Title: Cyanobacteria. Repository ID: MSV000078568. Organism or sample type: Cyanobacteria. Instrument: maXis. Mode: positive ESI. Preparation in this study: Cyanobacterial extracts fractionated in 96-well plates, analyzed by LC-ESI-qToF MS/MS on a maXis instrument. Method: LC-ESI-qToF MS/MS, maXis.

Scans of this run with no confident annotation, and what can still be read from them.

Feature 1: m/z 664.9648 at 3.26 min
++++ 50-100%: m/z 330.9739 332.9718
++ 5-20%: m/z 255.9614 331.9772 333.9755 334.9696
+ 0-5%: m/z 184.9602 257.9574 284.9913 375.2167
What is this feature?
Likely inorganic or metal-containing ion. Confidence 0.80.

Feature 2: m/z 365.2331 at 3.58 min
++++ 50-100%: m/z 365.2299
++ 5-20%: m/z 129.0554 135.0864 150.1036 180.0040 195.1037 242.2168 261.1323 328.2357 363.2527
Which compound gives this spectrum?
Ion formula probably C21H33O5+.

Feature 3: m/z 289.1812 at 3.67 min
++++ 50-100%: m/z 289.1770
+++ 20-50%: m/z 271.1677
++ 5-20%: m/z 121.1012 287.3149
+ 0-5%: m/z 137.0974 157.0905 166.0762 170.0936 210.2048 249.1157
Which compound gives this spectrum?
Ion formula probably C18H25O3+.

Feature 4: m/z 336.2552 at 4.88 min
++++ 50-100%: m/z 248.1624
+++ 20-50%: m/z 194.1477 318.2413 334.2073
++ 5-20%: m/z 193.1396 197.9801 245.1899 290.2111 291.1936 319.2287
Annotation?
Ion formula probably C20H34NO3+. Confidence 0.86.
Peak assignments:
m/z 245.1899 C17H25O+ (loss of C3H9NO2)
m/z 248.1624 C15H22NO2+ (loss of C5H12O)
m/z 290.2111 C18H28NO2+ (loss of C2H6O)
m/z 291.1936 C18H27O3+ (loss of C2H7N)
m/z 318.2413 C20H32NO2+ (loss of H2O)
m/z 319.2287 C20H31O3+ (loss of NH3)
Ranked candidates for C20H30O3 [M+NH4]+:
Isosteviol, CC12CCC3C(CCC4C(C)(C(=O)O)CCCC34C)(CC1=O)C2 10%
Steviol, C=C1CC23CCC4C(C)(C(=O)O)CCCC4(C)C2CCC1(O)C3 6%
not listed 84%

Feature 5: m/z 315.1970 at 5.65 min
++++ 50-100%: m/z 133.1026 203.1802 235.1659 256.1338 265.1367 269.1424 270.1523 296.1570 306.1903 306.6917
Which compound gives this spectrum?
Ion formula probably C20H27O3+. This scan alone may not settle the call. Much of the strong signal is not assigned to this ion.

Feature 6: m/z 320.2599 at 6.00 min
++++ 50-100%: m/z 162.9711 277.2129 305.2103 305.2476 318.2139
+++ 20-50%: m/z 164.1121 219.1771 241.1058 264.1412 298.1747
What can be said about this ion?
Ion formula probably C20H34NO2+. This scan alone may not settle the call.

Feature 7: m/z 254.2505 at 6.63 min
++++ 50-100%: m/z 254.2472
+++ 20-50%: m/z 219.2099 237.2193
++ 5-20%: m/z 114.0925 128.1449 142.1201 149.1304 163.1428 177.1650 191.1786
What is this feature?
Ion formula probably C16H32NO+. This scan alone may not settle the call. Confidence 0.61.
Peak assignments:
m/z 114.0925 C6H12NO+
m/z 128.1449 C8H18N+
m/z 177.1650 C13H21+ (loss of C3H11NO)
m/z 191.1786 C14H23+ (loss of C2H9NO)
m/z 219.2099 C16H27+ (loss of H2O + NH3)
m/z 237.2193 C16H29O+ (loss of NH3)
m/z 254.2472 precursor

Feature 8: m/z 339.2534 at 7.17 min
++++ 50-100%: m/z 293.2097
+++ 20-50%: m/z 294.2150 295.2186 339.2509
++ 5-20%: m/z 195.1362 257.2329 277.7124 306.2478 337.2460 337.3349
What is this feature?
Ion formula probably C20H35O4+.

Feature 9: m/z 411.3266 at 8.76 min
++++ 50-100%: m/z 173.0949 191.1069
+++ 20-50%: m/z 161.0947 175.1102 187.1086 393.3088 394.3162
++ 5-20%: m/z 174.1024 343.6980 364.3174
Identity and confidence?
Ion formula C28H43O2+; adduct and structure open. This scan alone may not settle the call.

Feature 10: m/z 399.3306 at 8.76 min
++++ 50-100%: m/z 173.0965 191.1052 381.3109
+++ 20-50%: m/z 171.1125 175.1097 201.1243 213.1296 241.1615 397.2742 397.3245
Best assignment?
Ion formula probably C27H43O2+. This scan alone may not settle the call.

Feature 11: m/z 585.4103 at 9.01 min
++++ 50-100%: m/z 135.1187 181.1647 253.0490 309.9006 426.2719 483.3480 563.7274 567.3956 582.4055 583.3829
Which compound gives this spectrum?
Ion formula probably C31H57N2O8+. This scan alone may not settle the call. Confidence 0.71.
Peak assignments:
m/z 253.0490 C15H9O4+
m/z 483.3480 C26H47N2O6+
m/z 567.3956 C31H55N2O7+ (loss of H2O)
Ranked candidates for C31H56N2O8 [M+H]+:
Bengamide A, CCCCCCCCCCCCCC(=O)OC1CCC(NC(=O)C(OC)C(O)C(O)C(O)C=CC(C)C)C(=O)NC1 30%
COC(C(=O)NC1CCC(OC(=O)CCCCCCCCCCC(C)C)CNC1=O)C(O)C(O)C(O)C=CC(C)C 7%
not listed 63%
